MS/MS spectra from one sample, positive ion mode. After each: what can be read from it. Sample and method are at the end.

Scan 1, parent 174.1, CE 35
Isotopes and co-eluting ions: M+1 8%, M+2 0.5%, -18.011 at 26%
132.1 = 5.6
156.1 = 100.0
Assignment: Tentative composition C8H16NO3+. RT = 19.1 min

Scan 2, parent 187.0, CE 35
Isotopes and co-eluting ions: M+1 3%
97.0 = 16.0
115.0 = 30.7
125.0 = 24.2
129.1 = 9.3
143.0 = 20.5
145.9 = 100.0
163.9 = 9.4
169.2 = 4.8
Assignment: Likely inorganic or metal-containing ion. A better scan would help confirm this. RT = 19.1 min

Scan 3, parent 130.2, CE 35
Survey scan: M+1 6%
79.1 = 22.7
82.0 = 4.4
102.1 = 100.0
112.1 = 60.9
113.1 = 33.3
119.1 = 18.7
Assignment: Tentative composition C8H20N+. RT = 19.1 min

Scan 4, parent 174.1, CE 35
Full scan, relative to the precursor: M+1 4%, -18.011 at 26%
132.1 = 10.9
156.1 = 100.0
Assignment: Tentative composition C8H16NO3+. A better scan would help confirm this. RT = 19.2 min

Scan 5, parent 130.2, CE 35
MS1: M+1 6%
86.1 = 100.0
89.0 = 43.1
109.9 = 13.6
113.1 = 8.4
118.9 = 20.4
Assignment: Tentative composition C8H20N+. RT = 19.2 min

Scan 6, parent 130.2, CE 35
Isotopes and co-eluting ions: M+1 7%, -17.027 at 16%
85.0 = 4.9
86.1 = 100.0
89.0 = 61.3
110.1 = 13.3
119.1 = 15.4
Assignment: Tentative composition C8H20N+. RT = 19.2 min

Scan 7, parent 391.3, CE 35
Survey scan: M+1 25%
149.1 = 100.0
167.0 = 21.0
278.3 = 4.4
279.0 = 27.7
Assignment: Tentative composition C24H39O4+. RT = 19.3 min

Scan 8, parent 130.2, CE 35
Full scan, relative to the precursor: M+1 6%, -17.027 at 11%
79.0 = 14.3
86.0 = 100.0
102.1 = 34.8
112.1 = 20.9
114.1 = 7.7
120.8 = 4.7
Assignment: Tentative composition C8H20N+. RT = 19.3 min

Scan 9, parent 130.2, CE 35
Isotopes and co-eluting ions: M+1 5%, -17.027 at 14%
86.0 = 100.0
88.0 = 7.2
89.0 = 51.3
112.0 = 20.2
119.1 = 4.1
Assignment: Tentative composition C8H20N+. RT = 19.3 min

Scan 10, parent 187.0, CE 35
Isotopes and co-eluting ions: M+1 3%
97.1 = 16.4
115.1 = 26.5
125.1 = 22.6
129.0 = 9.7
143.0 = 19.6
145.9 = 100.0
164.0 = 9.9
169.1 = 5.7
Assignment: Likely inorganic or metal-containing ion. A better scan would help confirm this. RT = 19.3 min

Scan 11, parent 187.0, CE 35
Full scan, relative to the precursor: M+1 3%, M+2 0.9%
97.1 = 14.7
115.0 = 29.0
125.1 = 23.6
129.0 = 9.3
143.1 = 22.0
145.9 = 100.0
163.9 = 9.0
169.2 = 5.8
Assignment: Likely inorganic or metal-containing ion. A better scan would help confirm this. RT = 19.4 min

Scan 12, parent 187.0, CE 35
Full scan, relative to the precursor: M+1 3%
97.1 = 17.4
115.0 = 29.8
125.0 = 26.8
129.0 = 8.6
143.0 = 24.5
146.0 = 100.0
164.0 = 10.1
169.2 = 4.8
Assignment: Likely inorganic or metal-containing ion. A better scan would help confirm this. RT = 19.4 min

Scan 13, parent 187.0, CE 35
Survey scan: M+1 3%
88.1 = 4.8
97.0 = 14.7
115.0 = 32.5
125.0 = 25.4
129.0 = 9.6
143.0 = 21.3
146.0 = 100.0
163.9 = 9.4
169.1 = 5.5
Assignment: Likely inorganic or metal-containing ion. A better scan would help confirm this. RT = 19.5 min

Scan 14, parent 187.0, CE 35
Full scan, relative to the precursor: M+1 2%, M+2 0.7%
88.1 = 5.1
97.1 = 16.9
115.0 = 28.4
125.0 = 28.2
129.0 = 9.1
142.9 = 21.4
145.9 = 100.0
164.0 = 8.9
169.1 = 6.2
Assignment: Likely inorganic or metal-containing ion. RT = 19.5 min

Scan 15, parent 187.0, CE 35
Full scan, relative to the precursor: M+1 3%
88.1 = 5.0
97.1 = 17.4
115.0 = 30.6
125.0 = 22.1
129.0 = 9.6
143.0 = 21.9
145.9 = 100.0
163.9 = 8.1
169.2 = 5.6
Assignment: Likely inorganic or metal-containing ion. A better scan would help confirm this. RT = 19.6 min

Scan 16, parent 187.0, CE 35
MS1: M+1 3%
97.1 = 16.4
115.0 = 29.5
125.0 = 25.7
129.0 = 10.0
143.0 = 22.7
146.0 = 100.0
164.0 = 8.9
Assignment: Likely inorganic or metal-containing ion. A better scan would help confirm this. RT = 19.7 min

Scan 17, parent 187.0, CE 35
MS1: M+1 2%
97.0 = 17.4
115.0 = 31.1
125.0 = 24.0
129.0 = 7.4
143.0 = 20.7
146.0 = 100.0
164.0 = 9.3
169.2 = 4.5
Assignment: Likely inorganic or metal-containing ion. A better scan would help confirm this. RT = 19.8 min

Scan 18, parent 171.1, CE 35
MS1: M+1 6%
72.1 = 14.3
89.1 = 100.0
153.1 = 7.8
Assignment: Tentative composition C9H19N2O+. A better scan would help confirm this. RT = 19.9 min

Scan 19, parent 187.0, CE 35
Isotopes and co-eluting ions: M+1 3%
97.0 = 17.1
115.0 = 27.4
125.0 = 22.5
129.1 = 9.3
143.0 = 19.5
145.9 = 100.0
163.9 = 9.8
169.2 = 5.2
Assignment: Likely inorganic or metal-containing ion. RT = 19.9 min

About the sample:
Listed for the study as a whole: Physcomitrium patens, blank sample
Mass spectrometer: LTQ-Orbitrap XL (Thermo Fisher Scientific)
Sample: strain: Gransden; tissue: gametophore; treatment: 18O treatment; organism: Physcomitrium patens
Data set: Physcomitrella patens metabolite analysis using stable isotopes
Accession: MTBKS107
